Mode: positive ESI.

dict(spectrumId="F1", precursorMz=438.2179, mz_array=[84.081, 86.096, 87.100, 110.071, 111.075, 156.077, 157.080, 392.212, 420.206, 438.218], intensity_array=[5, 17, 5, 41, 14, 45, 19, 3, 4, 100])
C19H29N6O6+; most likely C19H30N6O7 as [M+H-H2O]+. No structure assigned. Class: Polypeptides. The selected precursor is its M+1 isotope peak. Retention time: 3.5 min.

dict(spectrumId="F2", precursorMz=345.2135, chargeState="1+", mz_array=[69.070, 70.065, 72.081, 84.081, 86.096, 129.102, 133.061, 185.165, 213.160, 246.145], intensity_array=[4, 6, 64, 13, 100, 9, 31, 95, 38, 10], ion=["C5H9+", "C4H8N+", "C4H10N+", "C5H10N+", "C5H12N+", "C6H13N2O+", "C4H9N2O3+", "C10H21N2O+", "C11H21N2O2+", "C10H20N3O4+"])
C15H29N4O5+; most likely C15H28N4O5 as [M+H]+. No structure assigned. Class: Polypeptides. Retention time: 3.5 min.
Chance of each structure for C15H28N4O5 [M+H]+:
  Val-Leu-Asn, CC(C)CC(NC(=O)C(N)C(C)C)C(=O)NC(CC(N)=O)C(=O)O, p=0.21
  Val-Ile-Asn, CCC(C)C(NC(=O)C(N)C(C)C)C(=O)NC(CC(N)=O)C(=O)O, p=0.08
  not listed, p=0.71

dict(spectrumId="F3", precursorMz=544.2614, chargeState="1+", mz_array=[86.096, 102.055, 110.071, 127.086, 197.092, 219.134, 326.134, 411.224, 439.219, 526.234], intensity_array=[100, 40, 53, 24, 77, 36, 84, 19, 27, 89], ion=["C5H12N+", "C4H8NO2+", "C5H8N3+", "C6H11N2O+", "C9H13N2O3+", "C9H19N2O4+", "C14H20N3O6+", "C19H31N4O6+", "C20H31N4O7+", ""])
Ion formula probably C23H38N5O10+. Retention time: 3.5 min.

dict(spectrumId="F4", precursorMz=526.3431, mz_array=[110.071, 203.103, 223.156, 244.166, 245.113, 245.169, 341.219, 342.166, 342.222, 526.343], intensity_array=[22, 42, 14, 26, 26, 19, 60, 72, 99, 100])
C25H45N6O6+; most likely C25H44N6O6 as [M+H]+. No structure assigned. The selected precursor is its M+1 isotope peak. Retention time: 3.7 min.

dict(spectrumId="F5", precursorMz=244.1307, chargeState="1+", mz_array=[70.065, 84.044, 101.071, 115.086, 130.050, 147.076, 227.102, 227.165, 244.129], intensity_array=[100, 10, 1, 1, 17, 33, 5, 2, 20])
By mass alone: 147.076 C5H11N2O3+, 130.050 C5H8NO3+, 84.044 C4H6NO+, 70.065 C4H8N+. Retention time: 3.8 min.

dict(spectrumId="F6", precursorMz=231.1704, chargeState="1+", mz_array=[55.054, 57.057, 69.070, 70.065, 72.081, 86.096, 132.102, 185.165, 231.170], intensity_array=[18, 1, 2, 1, 100, 25, 5, 1, 3], ion=["C4H7+", "", "", "", "C4H10N+", "C5H12N+", "C6H14NO2+", "", "precursor"])
[M+H]+ of C11H22N2O3; a weak lead is Valylleucine, CC(C)CC(NC(=O)C(N)C(C)C)C(=O)O or something close to it. Class: Carboxylic acids and derivatives. Retention time: 3.8 min.
Chance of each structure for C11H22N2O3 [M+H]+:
  Valylleucine, CC(C)CC(NC(=O)C(N)C(C)C)C(=O)O, p=0.59
  ValylIsoleucine, CCC(C)C(NC(=O)C(N)C(C)C)C(=O)O, p=0.04
  not listed, p=0.37

dict(spectrumId="F7", precursorMz=446.2432, chargeState="1+", mz_array=[70.065, 84.081, 86.097, 104.053, 129.103, 130.087, 147.113, 227.159, 244.166, 245.170], intensity_array=[75, 38, 22, 18, 34, 17, 29, 17, 94, 100], ion=["C4H8N+", "C5H10N+", "C5H12N+", "C4H10NS+", "C6H13N2O+", "C6H12NO2+", "C6H15N2O2+", "", "", ""])
C19H36N5O5S+; most likely C19H35N5O5S as [M+H]+. No structure assigned. Class: Polypeptides. Retention time: 3.9 min.
Chance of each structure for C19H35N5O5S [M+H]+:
  CSCCC(N)C(=O)NC(C)C(=O)N1CCCC1C(=O)NC(CCCCN)C(=O)O (in silico), p=0.11
  not listed, p=0.89

dict(spectrumId="F8", precursorMz=397.2083, chargeState="1+", mz_array=[70.065, 71.068, 84.044, 183.149, 184.152, 229.155, 230.158, 266.113, 267.117, 352.206], intensity_array=[100, 29, 6, 13, 15, 26, 28, 12, 23, 54], ion=["C4H8N+", "", "C4H6NO+", "C10H19N2O+", "", "C11H21N2O3+", "", "C12H16N3O4+", "", ""])
C18H29N4O6+; most likely C18H28N4O6 as [M+H]+. No structure assigned. Class: Polypeptides. Retention time: 4.1 min.
Chance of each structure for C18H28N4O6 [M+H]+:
  CCC(C)C(NC(=O)C1CCCN1C(=O)CNC(=O)C1CCC(=O)N1)C(=O)O (in silico), p=0.10
  CC(C)CC(NC(=O)C1CCCN1C(=O)CNC(=O)C1CCC(=O)N1)C(=O)O (in silico), p=0.04
  not listed, p=0.86

dict(spectrumId="F9", precursorMz=949.4369, chargeState="1+", mz_array=[171.077, 183.149, 219.080, 229.155, 247.075, 344.127, 457.212, 475.222], intensity_array=[4, 1, 3, 100, 2, 1, 3, 18], ion=["C7H11N2O3+", "", "", "C11H21N2O3+", "", "", "", ""])
Ion formula probably C40H69N8O14S2+. Retention time: 4.6 min.

dict(spectrumId="F10", precursorMz=674.3176, chargeState="1+", mz_array=[171.077, 183.149, 200.103, 201.087, 211.144, 218.114, 339.203, 344.128, 428.251, 585.271], intensity_array=[14, 35, 27, 20, 17, 33, 38, 19, 100, 13], ion=["C7H11N2O3+", "C10H19N2O+", "C8H14N3O3+", "", "C11H19N2O2+", "", "C16H27N4O4+", "", "", ""])
Ion formula probably C28H48N7O10S+. Retention time: 4.6 min.

dict(spectrumId="F11", precursorMz=456.3180, chargeState="1+", mz_array=[84.081, 86.096, 116.070, 129.102, 197.165, 229.155, 230.158, 324.247, 342.258, 373.176], intensity_array=[97, 34, 37, 71, 34, 34, 33, 33, 100, 56], ion=["C5H10N+", "C5H12N+", "C5H10NO2+", "C6H13N2O+", "C11H21N2O+", "C11H21N2O3+", "", "", "", ""])
C22H42N5O5+; most likely C22H41N5O5 as [M+H]+. No structure assigned. Retention time: 4.6 min.

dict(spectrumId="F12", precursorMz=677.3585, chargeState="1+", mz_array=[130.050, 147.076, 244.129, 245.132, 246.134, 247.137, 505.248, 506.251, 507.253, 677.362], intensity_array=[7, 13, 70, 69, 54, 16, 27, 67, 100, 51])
By mass alone: 147.076 C5H11N2O3+, 130.050 C5H8NO3+. Retention time: 4.9 min.

dict(spectrumId="F13", precursorMz=543.3140, chargeState="1+", mz_array=[84.081, 86.096, 126.091, 130.050, 147.077, 154.086, 227.103, 244.129, 357.214, 543.319], intensity_array=[6, 13, 8, 6, 14, 7, 4, 100, 7, 23], ion=["C5H10N+", "C5H12N+", "C7H12NO+", "C5H8NO3+", "C5H11N2O3+", "C8H12NO2+", "", "C10H18N3O4+", "C16H29N4O5+", "precursor"])
[M+H]+ of C24H42N6O8; a weak lead is CCC(C)C(NC(=O)C(CO)NC(=O)C(N)C(C)C)C(=O)N1CCCC1C(=O)NC(CCC(N)=O)C(=O)O or something close to it. Retention time: 5.0 min.

dict(spectrumId="F14", precursorMz=461.2429, chargeState="1+", mz_array=[70.065, 71.069, 101.071, 157.097, 158.101, 205.101, 206.104, 229.155, 230.158, 233.096], intensity_array=[51, 12, 5, 18, 8, 11, 6, 98, 100, 3], ion=["C4H8N+", "", "C4H9N2O+", "C7H13N2O2+", "", "", "", "C11H21N2O3+", "", ""])
Ion formula C20H37N4O6S+; adduct and structure open. Class: Carboxylic acids and derivatives. Retention time: 5.1 min.

dict(spectrumId="F15", precursorMz=907.5613, chargeState="1+", mz_array=[115.087, 198.124, 226.119, 339.203, 468.246, 581.331, 680.399, 808.494, 879.568, 907.562], intensity_array=[7, 5, 32, 17, 27, 13, 16, 5, 11, 100], ion=["C5H11N2O+", "C9H16N3O2+", "C10H16N3O3+", "", "", "", "", "", "C42H75N10O10+", "precursor"])
C43H75N10O11+; most likely C43H74N10O11 as [M+H]+. No structure assigned. Class: Carboxylic acids and derivatives. Retention time: 6.1 min.

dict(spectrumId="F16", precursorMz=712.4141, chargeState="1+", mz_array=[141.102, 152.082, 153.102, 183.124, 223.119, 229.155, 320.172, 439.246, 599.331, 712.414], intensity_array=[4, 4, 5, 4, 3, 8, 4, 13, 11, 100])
By mass alone: 153.102 C8H13N2O+, 152.082 C7H10N3O+, 141.102 C7H13N2O+. Retention time: 6.4 min.

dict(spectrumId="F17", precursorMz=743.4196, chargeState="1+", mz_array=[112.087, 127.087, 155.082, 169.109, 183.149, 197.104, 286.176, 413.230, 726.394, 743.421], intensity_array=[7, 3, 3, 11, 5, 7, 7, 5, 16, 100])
Tentative formulas, best first: C37H60N4NaO10+, score 0.60; C35H55N10O8+, score 0.10. The first would be C37H60N4O10 as [M+Na]+. Assuming C37H60N4NaO10+: assigned ions: 726.394 C37H57N3NaO10+, 413.230 C23H34NaO5+, 286.176 C13H24N3O4+, 197.104 C8H13N4O2+, 183.149 C10H19N2O+, 169.109 C7H13N4O+, 155.082 C7H11N2O2+, 127.087 C6H11N2O+, 112.087 C5H10N3+. Mass differences fit NH3 to 726.394. Retention time: 6.5 min.

dict(spectrumId="F18", precursorMz=965.5667, chargeState="1+", mz_array=[183.149, 211.144, 308.197, 391.234, 537.303, 620.340, 638.351, 751.434, 852.482, 965.566], intensity_array=[10, 8, 9, 5, 6, 8, 7, 15, 8, 100], ion=["C10H19N2O+", "C11H19N2O2+", "C16H26N3O3+", "C20H31N4O4+", "", "", "", "C35H59N8O10+", "C39H66N9O12+", "precursor"])
C45H77N10O13+; most likely C45H76N10O13 as [M+H]+. No structure assigned. Class: Polypeptides. Retention time: 6.5 min.
Chance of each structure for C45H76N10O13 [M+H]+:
  CCC(C)C(N)C(=O)N1CCCC1C(=O)N1CCCC1C(=O)NC(CC(C)C)C(=O)NC(C(=O)NC(CCC(N)=O)C(=O)NC(C(=O)N1CCCC1C(=O)NC(C(=O)O)C(C)C)C(C)O)C(C)O, p=0.51
  not listed, p=0.49

dict(spectrumId="F19", precursorMz=657.3970, chargeState="1+", mz_array=[98.060, 126.055, 169.134, 171.149, 197.129, 199.144, 263.139, 360.192, 459.261, 657.397], intensity_array=[3, 3, 4, 6, 4, 8, 44, 100, 8, 6], ion=["", "", "", "C9H19N2O+", "C10H17N2O2+", "C10H19N2O2+", "C14H19N2O3+", "C19H26N3O4+", "C24H35N4O5+", "precursor"])
Likely CC(C)C(N)C(=O)NC(C(=O)NC(C(=O)N1CCCC1C(=O)N1CCCC1C(=O)NC(Cc1ccccc1)C(=O)O)C(C)C)C(C)C or a close isomer (C34H52N6O7, [M+H]+). Class: Polypeptides. Retention time: 6.5 min.
Chance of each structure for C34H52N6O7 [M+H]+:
  CC(C)C(N)C(=O)NC(C(=O)NC(C(=O)N1CCCC1C(=O)N1CCCC1C(=O)NC(Cc1ccccc1)C(=O)O)C(C)C)C(C)C, p=0.72
  not listed, p=0.28

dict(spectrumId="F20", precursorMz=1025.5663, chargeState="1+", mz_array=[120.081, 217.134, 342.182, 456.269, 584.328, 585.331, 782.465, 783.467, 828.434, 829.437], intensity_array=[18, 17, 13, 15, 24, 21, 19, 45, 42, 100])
By mass alone: 120.081 C8H10N+. Retention time: 6.8 min.

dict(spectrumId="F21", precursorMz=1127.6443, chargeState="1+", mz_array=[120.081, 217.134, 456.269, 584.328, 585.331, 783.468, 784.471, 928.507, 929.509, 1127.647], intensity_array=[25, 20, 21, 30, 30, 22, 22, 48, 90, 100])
By mass alone: 120.081 C8H10N+. Retention time: 7.0 min.

dict(spectrumId="F22", precursorMz=960.5189, chargeState="1+", mz_array=[155.081, 183.149, 300.192, 337.224, 338.227, 365.219, 454.267, 455.270, 698.388, 699.391], intensity_array=[20, 22, 20, 35, 14, 19, 100, 78, 26, 59], ion=["C7H11N2O2+", "C10H19N2O+", "C14H26N3O4+", "C17H29N4O3+", "", "", "", "", "", "C32H55N6O11+"])
C49H70N9O11+; most likely C49H69N9O11 as [M+H]+. No structure assigned. Retention time: 7.0 min.

dict(spectrumId="F23", precursorMz=926.4985, chargeState="1+", mz_array=[120.081, 217.134, 245.129, 342.182, 358.213, 427.271, 455.266, 472.293, 583.325, 926.500], intensity_array=[9, 10, 7, 9, 4, 6, 10, 6, 13, 100], ion=["C8H10N+", "C13H17N2O+", "C14H17N2O2+", "C21H26O4+•", "C22H30O4+•", "C26H37NO4+•", "C26H31N8+", "C26H34N9+", "C34H47O8+", "precursor"])
C45H68N9O12+; most likely C45H67N9O12 as [M+H]+. No structure assigned. Retention time: 7.1 min.

dict(spectrumId="F24", precursorMz=671.4125, chargeState="1+", mz_array=[120.081, 217.134, 218.137, 245.129, 246.132, 279.171, 376.224, 377.227, 473.277, 474.280], intensity_array=[11, 6, 4, 7, 4, 4, 7, 8, 40, 100], ion=["C8H10N+", "C13H17N2O+", "", "C14H17N2O2+", "", "", "C20H30N3O4+", "", "", "C20H38N6O7+•"])
[M+H]+ of C35H54N6O7; a weak lead is CC(C)CC(NC(=O)C(Cc1ccccc1)NC(=O)C1CCCN1C(=O)C1CCCN1C(=O)C(NC(=O)C(N)C(C)C)C(C)C)C(=O)O or something close to it. Class: Polypeptides. Retention time: 7.2 min.
Chance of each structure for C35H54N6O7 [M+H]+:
  CC(C)CC(NC(=O)C(Cc1ccccc1)NC(=O)C1CCCN1C(=O)C1CCCN1C(=O)C(NC(=O)C(N)C(C)C)C(C)C)C(=O)O, p=0.56
  CCC(C)C(NC(=O)C(Cc1ccccc1)NC(=O)C1CCCN1C(=O)C1CCCN1C(=O)C(NC(=O)C(N)C(C)C)C(C)C)C(=O)O (in silico), p=0.05
  not listed, p=0.39

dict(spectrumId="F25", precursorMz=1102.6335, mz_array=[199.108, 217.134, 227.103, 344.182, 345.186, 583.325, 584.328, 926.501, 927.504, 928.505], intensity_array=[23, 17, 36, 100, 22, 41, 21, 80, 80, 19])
No annotation. Retention time: 7.6 min.

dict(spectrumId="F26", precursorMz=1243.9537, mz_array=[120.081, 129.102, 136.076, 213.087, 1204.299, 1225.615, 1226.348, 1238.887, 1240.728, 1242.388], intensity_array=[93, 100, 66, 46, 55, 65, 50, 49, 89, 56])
By mass alone: 136.076 C8H10NO+, 129.102 C6H13N2O+, 120.081 C8H10N+. Retention time: 7.8 min.

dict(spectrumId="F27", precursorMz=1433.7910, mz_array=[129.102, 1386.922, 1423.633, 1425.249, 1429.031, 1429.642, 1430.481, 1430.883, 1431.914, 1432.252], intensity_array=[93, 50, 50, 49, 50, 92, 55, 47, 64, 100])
By mass alone: 129.102 C6H13N2O+. Retention time: 7.8 min.

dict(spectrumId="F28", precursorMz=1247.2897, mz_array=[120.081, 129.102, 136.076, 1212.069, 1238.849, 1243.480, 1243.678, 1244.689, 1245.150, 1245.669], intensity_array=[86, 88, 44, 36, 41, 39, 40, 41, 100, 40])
By mass alone: 136.076 C8H10NO+, 129.102 C6H13N2O+, 120.081 C8H10N+. Retention time: 7.9 min.

dict(spectrumId="F29", precursorMz=426.3217, chargeState="1+", mz_array=[110.071, 145.101, 156.077, 199.148, 235.119, 253.130, 337.251, 355.240, 355.263, 373.274], intensity_array=[10, 5, 7, 5, 6, 7, 9, 6, 100, 38], ion=["", "C11H13+", "", "C15H19+", "", "", "", "", "C24H35O2+", "C24H37O3+"])
[M+NH4]+ of C24H40O5; best candidate, uncertain: cholic acid, CC(CCC(=O)O)C1CCC2C3C(O)CC4CC(O)CCC4(C)C3CC(O)C12C. Class: Steroids and steroid derivatives. Retention time: 8.1 min.
Chance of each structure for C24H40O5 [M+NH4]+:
  cholic acid, CC(CCC(=O)O)C1CCC2C3C(O)CC4CC(O)CCC4(C)C3CC(O)C12C, p=0.61
  avicholic acid, CC(CCC(=O)O)C1C(O)CC2C3C(O)CC4CC(O)CCC4(C)C3CCC21C, p=0.04
  not listed, p=0.35

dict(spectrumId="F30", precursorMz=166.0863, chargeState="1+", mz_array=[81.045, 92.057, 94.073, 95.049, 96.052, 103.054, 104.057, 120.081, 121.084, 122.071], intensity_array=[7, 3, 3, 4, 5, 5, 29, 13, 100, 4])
Ion formula C9H12NO2+; adduct and structure open. Some main peaks are unassigned, so the spectrum may be mixed. Retention time: 8.9 min.

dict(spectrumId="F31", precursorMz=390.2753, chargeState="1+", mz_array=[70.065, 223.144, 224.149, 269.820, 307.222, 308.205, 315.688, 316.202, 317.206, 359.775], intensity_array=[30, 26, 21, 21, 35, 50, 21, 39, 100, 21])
Ion formula probably C22H36N3O3+. This ion alone may not settle the call. Some main peaks are unassigned, so the spectrum may be mixed. Retention time: 8.9 min.

dict(spectrumId="F32", precursorMz=153.0658, mz_array=[53.039, 80.049, 84.044, 92.049, 96.044, 108.044, 110.060, 122.023, 126.055, 153.066], intensity_array=[12, 7, 4, 41, 4, 12, 12, 4, 19, 100], ion=["C4H5+", "C5H6N+", "C4H6NO+", "C6H6N+", "C5H6NO+", "C6H6NO+", "C6H8NO+", "C6H4NO2+", "C6H8NO2+", "precursor"])
[M+H]+ of C7H8N2O2, probably N1-Methyl-4-pyridone-3-carboxamide, Cn1ccc(=O)c(C(N)=O)c1. Class: Pyridines and derivatives. Retention time: 9.2 min.
Chance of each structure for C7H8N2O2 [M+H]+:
  N1-Methyl-4-pyridone-3-carboxamide, Cn1ccc(=O)c(C(N)=O)c1, p=0.75
  N1-Methyl-2-pyridone-5-carboxamide, Cn1cc(C(N)=O)ccc1=O, p=0.19
  not listed, p=0.06

dict(spectrumId="F33", precursorMz=290.2688, chargeState="1+", mz_array=[57.070, 58.065, 74.060, 88.076, 118.086, 122.081, 124.878, 207.008, 242.248, 290.269], intensity_array=[4, 3, 6, 20, 6, 4, 3, 3, 34, 100], ion=["C4H9+", "C3H8N+", "C3H8NO+", "C4H10NO+", "C5H12NO2+", "C4H12NO3+", "", "", "C15H32NO+", "precursor"])
Ion formula probably C16H36NO3+. Retention time: 9.7 min.
Chance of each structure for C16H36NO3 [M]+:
  dodecyl-hydroxy-bis(2-hydroxyethyl)azanium, CCCCCCCCCCCC[N+](O)(CCO)CCO, p=0.43
  not listed, p=0.57

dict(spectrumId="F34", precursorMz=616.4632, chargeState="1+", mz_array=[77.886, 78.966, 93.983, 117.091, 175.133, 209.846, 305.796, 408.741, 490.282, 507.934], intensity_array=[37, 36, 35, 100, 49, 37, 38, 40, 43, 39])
Ion formula C30H66NO11+; adduct and structure open. A better scan would help confirm this. Some main peaks are unassigned, so the spectrum may be mixed. Retention time: 9.8 min.

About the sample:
Source: Bifidobacterium longum
MS platform: Orbitrap Fusion Lumos
Preparation in this study: Culture extracted with methanol-water (4:1); reverse-phase C18 LC-MS, positive electrospray, Orbitrap Fusion Lumos.
Study design: Bifidobacterium longum was grown for 8 hours with or without a bile salt hydrolase inhibitor (GR-7) and with cholic acid and deoxycholic acid. The study examines how inhibiting bile salt hydrolase changes the metabolome, with media and blank controls.
Extract: methanol-water (4:1)
Method: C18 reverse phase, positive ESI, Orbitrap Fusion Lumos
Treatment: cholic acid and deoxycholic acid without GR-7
Time: 8 hours
Material: culture
Project: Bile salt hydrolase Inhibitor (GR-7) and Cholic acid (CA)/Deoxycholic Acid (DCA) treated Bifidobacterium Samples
Tags: Bifidobacterium, Bile Acids, GR-7
